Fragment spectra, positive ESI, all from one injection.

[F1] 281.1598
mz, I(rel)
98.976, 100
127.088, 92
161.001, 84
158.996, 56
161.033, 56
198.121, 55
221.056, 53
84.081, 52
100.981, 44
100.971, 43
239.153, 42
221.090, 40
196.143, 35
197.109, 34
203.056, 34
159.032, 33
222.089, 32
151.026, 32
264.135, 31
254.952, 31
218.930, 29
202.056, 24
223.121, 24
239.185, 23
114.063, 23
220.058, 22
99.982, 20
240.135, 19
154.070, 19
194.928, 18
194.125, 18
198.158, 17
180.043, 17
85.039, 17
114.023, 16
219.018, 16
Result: Mass differences fit NH3 to 264.135. Fragments with one fitting formula: 85.039 C3H5N2O+, 84.081 C5H10N+. No formula scored well. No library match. RT = 6 s

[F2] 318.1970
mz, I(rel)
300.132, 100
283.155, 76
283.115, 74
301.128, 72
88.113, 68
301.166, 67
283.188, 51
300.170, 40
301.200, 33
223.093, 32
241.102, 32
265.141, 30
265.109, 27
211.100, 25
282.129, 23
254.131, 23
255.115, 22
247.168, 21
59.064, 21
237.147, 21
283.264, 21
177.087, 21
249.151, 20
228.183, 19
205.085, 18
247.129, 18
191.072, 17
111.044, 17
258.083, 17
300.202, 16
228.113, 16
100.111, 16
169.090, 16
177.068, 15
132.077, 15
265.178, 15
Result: Fragments with one fitting formula: 100.111 C6H14N+, 88.113 C5H14N+. No formula scored well. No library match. RT = 21 s

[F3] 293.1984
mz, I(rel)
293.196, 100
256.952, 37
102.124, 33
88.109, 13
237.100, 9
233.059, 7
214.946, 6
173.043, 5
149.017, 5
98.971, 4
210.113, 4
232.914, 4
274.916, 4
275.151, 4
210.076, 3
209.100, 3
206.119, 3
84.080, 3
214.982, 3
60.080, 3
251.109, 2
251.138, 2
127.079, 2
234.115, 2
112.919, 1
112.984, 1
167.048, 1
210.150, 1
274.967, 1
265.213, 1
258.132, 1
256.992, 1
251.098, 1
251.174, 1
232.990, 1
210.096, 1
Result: Fragments with one fitting formula: 84.080 C5H10N+, 60.080 C3H10N+. No formula scored well. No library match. RT = 12 s

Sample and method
Organism or sample type: Mus musculus
Sample metadata: genotype: db/db; enos background: +/+; health: diabetic; material: retina
Project: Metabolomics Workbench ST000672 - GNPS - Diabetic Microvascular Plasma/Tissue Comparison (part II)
